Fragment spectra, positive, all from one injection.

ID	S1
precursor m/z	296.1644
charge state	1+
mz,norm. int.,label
81.0703,1,C6H9+
84.9598,2,
121.0646,2,C8H9O+ loss of C11H13NO
121.1011,2,C9H13+ loss of C10H9NO2
123.0806,5,C8H11O+ loss of C11H11NO
133.0650,8,C9H9O+ loss of C10H13NO
181.0500,1,
232.9273,5,
250.9390,3,
262.1553,1,
264.1392,2,C18H18NO+ loss of CH4O
278.1180,3,
278.1529,8,C19H20NO+ loss of H2O
296.1641,100,C19H22NO2+ precursor
ID: Likely formula C19H21NO2 ([M+H]+, ion C19H22NO2+). Estimated probability 0.72. Retention time: 2.9 min.
Chance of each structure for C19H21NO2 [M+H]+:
(4-hydroxy-1-methyl-4-phenylpiperidin-3-yl)-phenylmethanone, CN1CCC(O)(c2ccccc2)C(C(=O)c2ccccc2)C1, p=0.17
Cc1cccc2c1Oc1ccccc1C1(O)CCN(C)CC21, p=0.05
not listed, p=0.78

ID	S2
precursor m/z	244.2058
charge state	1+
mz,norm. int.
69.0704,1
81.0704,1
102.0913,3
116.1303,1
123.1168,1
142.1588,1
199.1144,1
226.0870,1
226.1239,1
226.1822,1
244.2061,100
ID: Composition C17H26N+; not identified further. A better scan would help confirm this. Retention time: 2.9 min.

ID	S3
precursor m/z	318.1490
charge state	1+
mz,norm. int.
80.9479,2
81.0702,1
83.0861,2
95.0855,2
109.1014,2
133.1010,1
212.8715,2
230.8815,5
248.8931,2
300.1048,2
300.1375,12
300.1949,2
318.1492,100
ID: Mass differences fit H2O to 300.1375. Fragments with one fitting formula: 133.1010 C10H13+, 109.1014 C8H13+, 95.0855 C7H11+, 83.0861 C6H11+, 81.0702 C6H9+. Retention time: 2.9 min.

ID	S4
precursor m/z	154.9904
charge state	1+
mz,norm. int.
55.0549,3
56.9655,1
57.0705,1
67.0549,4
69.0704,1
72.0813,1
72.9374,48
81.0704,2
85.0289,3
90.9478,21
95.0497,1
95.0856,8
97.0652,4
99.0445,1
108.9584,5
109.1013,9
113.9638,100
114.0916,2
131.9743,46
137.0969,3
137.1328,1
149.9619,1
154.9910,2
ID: Likely inorganic or metal-containing ion. Estimated probability 0.80. Retention time: 2.9 min.

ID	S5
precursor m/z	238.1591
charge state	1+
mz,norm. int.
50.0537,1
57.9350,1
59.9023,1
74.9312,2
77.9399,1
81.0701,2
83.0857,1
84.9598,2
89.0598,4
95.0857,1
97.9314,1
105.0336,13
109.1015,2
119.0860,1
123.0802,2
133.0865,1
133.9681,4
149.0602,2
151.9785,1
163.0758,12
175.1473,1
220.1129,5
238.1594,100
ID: Fragments with one fitting formula: 119.0860 C9H11+, 89.0598 C4H9O2+, 81.0701 C6H9+. Retention time: 3.0 min.

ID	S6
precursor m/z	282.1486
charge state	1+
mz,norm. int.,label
69.0452,1,
72.0811,1,C4H10N+
74.9313,2,
89.0598,1,
94.9155,1,
95.0857,1,C7H11+ loss of C11H9NO2
107.0854,1,C8H11+ loss of C10H9NO2
111.0160,1,
115.9576,1,
121.0649,1,C8H9O+ loss of C10H11NO
123.0805,2,C8H11O+ loss of C10H9NO
133.0647,2,C9H9O+ loss of C9H11NO
235.1351,1,C17H17N+•
236.1085,1,C16H14NO+ loss of C2H6O
250.1231,1,C17H16NO+ loss of CH4O
254.8346,2,
264.1017,2,
266.0758,1,
282.1488,100,C18H20NO2+ precursor
ID: Best ion formula, uncertain: C18H20NO2+. Estimated probability 0.50. Retention time: 3.0 min.

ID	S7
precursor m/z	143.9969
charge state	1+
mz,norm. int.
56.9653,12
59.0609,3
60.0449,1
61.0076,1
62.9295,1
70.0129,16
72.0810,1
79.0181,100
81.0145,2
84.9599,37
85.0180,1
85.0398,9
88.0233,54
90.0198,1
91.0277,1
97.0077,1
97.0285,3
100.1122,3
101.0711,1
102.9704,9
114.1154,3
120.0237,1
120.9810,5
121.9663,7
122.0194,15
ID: Fragments with one fitting formula: 79.0181 C5H3O+. Retention time: 3.1 min.

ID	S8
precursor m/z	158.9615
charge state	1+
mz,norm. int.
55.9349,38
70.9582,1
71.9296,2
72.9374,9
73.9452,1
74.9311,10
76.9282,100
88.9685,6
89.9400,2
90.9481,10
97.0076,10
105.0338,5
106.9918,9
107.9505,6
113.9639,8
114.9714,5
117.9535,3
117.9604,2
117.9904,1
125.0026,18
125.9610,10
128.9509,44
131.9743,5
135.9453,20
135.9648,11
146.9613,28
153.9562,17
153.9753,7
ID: Likely inorganic or metal-containing ion. Estimated probability 0.80. Retention time: 3.1 min.

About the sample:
Source given for the study: environmental samples
Instrument: Q Exactive
Preparation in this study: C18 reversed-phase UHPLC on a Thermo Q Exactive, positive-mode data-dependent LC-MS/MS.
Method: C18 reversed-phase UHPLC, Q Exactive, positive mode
Data set: EMP 500 Metabolomics
